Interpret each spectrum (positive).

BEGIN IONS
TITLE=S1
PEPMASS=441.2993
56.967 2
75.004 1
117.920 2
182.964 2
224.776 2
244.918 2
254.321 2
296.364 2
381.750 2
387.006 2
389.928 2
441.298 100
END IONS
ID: Tentative composition C26H42NaO4+. A better scan would help confirm this. CE 20.

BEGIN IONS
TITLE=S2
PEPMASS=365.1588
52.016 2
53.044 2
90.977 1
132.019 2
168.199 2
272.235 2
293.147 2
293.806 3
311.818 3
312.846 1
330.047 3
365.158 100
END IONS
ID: Tentative composition C14H30KO8+. Another ion of the same compound would help confirm this. CE 20.

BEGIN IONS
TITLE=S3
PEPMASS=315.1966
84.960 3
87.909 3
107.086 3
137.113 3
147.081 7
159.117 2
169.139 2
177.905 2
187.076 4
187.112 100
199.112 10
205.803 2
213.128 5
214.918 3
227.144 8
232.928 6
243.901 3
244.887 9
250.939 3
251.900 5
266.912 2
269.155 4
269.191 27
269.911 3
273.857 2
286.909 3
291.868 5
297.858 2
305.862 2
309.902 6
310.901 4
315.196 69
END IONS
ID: [M+H]+ of C20H26O3; best candidate, uncertain: CC(C)c1ccc2c(c1)C(=O)CC1C(C)(C(=O)O)CCCC21C. Class: Prenol lipids. Estimated probability 0.63. CE 25.
Structure candidates for C20H26O3 [M+H]+, most likely first: CC(C)c1ccc2c(c1)C(=O)CC1C(C)(C(=O)O)CCCC21C (0.63) | CC(C)c1ccc2c(c1)C(=O)CC1C(C)(C)CCCC21C(=O)O (0.06) | CC(C)c1ccc2c(c1)C(=O)CC1C(C)(OC=O)CCCC21C (0.05) | CC(C)c1ccc2c(c1)CC(=O)C1C(C)(C(=O)O)CCCC21C (0.04) | CC(C)c1ccc2c(c1)C(=O)CC1(C)C(C(=O)O)CCCC21C (0.04) | not listed (0.18)
Assigned peaks: 315.196: C20H27O3+ precursor | 269.191: C19H25O+ loss of CH2O2 | 227.144: C16H19O+ loss of C4H8O2 | 213.128: C15H17O+ loss of C5H10O2 | 199.112: C14H15O+ loss of C6H12O2 | 187.112: C13H15O+ loss of C7H12O2 | 187.076: C12H11O2+ loss of C8H16O | 147.081: C10H11O+ loss of C10H16O2

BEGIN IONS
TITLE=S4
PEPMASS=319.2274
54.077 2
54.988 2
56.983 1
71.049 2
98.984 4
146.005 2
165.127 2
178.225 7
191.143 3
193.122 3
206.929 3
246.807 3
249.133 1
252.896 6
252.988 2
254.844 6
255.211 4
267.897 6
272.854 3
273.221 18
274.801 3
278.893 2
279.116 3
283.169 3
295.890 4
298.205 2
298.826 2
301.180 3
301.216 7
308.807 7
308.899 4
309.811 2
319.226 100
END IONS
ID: Likely formula C20H30O3 ([M+H]+, ion C20H31O3+). CE 20.

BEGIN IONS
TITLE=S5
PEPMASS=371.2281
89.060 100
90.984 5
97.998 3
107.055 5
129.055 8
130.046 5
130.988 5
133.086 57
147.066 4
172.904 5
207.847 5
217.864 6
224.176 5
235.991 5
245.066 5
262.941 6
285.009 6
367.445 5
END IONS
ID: Tentative composition C16H35O9+. Estimated probability 0.86. CE 25.
Assigned peaks: 147.066: C6H11O4+ | 133.086: C6H13O3+ | 129.055: C6H9O3+ | 89.060: C4H9O2+

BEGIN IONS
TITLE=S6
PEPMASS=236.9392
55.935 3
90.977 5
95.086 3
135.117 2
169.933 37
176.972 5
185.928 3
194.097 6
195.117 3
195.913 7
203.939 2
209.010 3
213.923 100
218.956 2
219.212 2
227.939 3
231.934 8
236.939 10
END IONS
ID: Reads as inorganic or metal-containing ion. Estimated probability 0.80. CE 20.

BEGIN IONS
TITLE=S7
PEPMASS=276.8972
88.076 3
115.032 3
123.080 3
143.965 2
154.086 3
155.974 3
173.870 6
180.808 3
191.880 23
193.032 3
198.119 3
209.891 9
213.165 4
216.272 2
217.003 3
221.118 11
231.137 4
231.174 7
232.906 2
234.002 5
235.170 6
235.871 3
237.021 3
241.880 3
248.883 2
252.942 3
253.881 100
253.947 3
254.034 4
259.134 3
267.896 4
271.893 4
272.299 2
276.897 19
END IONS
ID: Reads as inorganic or metal-containing ion. Estimated probability 0.80. CE 20.

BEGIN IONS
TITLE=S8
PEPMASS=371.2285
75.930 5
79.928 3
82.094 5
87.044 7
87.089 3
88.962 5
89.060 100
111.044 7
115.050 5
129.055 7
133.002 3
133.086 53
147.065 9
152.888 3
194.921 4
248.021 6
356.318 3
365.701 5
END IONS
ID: Likely Octaethylene glycol, OCCOCCOCCOCCOCCOCCOCCOCCO (C16H34O9, [M+H]+). Class: Organooxygen compounds. Estimated probability 0.76. CE 25.
Structure candidates for C16H34O9 [M+H]+, most likely first: Octaethylene glycol, OCCOCCOCCOCCOCCOCCOCCOCCO (0.76) | not listed (0.24)
Assigned peaks: 147.065: C6H11O4+ | 133.086: C6H13O3+ | 129.055: C6H9O3+ | 111.044: C6H7O2+ | 89.060: C4H9O2+ | 87.044: C4H7O2+

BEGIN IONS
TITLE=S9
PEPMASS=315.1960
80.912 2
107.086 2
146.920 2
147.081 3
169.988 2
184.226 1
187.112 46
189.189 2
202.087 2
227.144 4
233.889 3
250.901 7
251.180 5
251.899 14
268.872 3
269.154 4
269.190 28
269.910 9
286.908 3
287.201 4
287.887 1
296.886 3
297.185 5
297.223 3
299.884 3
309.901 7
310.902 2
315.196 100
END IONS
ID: Tentatively CC(C)c1ccc2c(c1)C(=O)CC1C(C)(C(=O)O)CCCC21C or a related isomer (C20H26O3, [M+H]+). Class: Prenol lipids. Estimated probability 0.68. CE 20.
Structure candidates for C20H26O3 [M+H]+, most likely first: CC(C)c1ccc2c(c1)C(=O)CC1C(C)(C(=O)O)CCCC21C (0.46) | CC(C)c1ccc2c(c1)C(=O)CC1C(C)(OC=O)CCCC21C (0.05) | 12-Oxograndiflorenic acid, C=C1CC23CCC4C(C)(C(=O)O)CCCC4(C)C2=CC(=O)C1C3 (0.03) | CC(C)c1ccc2c(c1)C(=O)CC1(C)C(C(=O)O)CCCC21C (0.03) | C=CCOc1ccc2c(c1)C1(C)CCCC(C)(C(=O)O)C1CC2 (0.03) | not listed (0.40)
Assigned peaks: 315.196: C20H27O3+ precursor | 297.185: C20H25O2+ loss of H2O | 287.201: C19H27O2+ loss of CO | 269.190: C19H25O+ loss of CH2O2 | 269.154: C18H21O2+ loss of C2H6O | 251.180: C19H23+ loss of CH2O2 + H2O | 227.144: C16H19O+ loss of C4H8O2 | 187.112: C13H15O+ loss of C7H12O2 | 147.081: C10H11O+ loss of C10H16O2 | 107.086: C8H11+

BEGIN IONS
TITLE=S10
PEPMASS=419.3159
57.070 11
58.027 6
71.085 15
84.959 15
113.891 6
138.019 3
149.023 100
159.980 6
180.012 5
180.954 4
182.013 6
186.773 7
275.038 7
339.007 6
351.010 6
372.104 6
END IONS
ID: Likely formula C26H42O4 ([M+H]+, ion C26H43O4+). Class: Benzene and substituted derivatives. Estimated probability 0.85. CE 60.
Structure candidates for C26H42O4 [M+H]+, most likely first: Diisononyl phthalate, CC(C)CCCCCCOC(=O)c1ccccc1C(=O)OCCCCCCC(C)C (0.11) | Maxacalcitol, C=C1C(=CC=C2CCCC3(C)C2CCC3C(C)OCCC(C)(C)O)CC(O)CC1O (0.04) | Octyl decyl phthalate, CCCCCCCCCCOC(=O)c1ccccc1C(=O)OCCCCCCCC (0.03) | not listed (0.82)
Assigned peaks: 149.023: C8H5O3+ | 71.085: C5H11+ | 57.070: C4H9+

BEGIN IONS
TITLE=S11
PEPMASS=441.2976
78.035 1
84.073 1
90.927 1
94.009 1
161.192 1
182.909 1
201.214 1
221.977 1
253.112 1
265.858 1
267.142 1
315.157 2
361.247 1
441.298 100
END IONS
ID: Tentative composition C26H42NaO4+. A better scan would help confirm this. CE 20.

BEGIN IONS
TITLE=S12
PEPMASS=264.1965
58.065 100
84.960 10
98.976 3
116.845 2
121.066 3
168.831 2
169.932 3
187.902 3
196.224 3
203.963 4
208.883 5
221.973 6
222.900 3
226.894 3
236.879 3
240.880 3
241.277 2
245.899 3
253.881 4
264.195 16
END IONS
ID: Likely formula C16H25NO2 ([M+H]+, ion C16H26NO2+). A better scan would help confirm this. Estimated probability 0.86. CE 25.
Structure candidates for C16H25NO2 [M+H]+, most likely first: Tramadol, COc1cccc(C2(O)CCCCC2CN(C)C)c1 (0.35) | Desvenlafaxine, CN(C)CC(c1ccc(O)cc1)C1(O)CCCCC1 (0.09) | CC1CCCC(CN(C)C)C1(O)c1cccc(O)c1 (0.04) | CC1CCC(CN(C)C)C(O)(c2cccc(O)c2)C1 (0.03) | not listed (0.49)
Assigned peaks: 264.195: C16H26NO2+ precursor | 58.065: C3H8N+

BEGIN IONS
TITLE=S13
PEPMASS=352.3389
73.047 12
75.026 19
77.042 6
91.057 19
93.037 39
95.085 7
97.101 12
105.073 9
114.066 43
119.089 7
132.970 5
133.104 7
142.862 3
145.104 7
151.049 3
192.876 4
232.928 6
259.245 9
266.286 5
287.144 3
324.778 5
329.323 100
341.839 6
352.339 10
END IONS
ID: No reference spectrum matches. Formula: undetermined. By mass alone: 114.066 C4H8N3O+, 97.101 C7H13+, 95.085 C7H11+. CE 20.

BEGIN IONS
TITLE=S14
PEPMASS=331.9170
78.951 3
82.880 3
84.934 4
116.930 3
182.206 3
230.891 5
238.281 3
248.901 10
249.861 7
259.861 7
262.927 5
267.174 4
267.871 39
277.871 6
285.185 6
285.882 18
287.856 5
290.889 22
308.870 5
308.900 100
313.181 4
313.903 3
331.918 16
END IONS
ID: Reads as inorganic or metal-containing ion. Estimated probability 0.80. CE 20.

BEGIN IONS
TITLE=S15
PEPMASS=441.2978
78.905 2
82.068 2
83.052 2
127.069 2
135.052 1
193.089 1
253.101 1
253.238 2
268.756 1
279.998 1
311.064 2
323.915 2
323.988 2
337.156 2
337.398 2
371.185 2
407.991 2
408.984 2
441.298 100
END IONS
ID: Tentative composition C26H42NaO4+. A better scan would help confirm this. CE 20.

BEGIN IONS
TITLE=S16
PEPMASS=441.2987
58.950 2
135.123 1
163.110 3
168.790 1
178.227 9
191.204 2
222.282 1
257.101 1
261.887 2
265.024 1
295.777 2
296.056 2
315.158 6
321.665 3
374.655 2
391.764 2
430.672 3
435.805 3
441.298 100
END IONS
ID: Tentative composition C26H42NaO4+. A better scan would help confirm this. CE 25.

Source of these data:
Organism listed for the study: Homo sapiens
Data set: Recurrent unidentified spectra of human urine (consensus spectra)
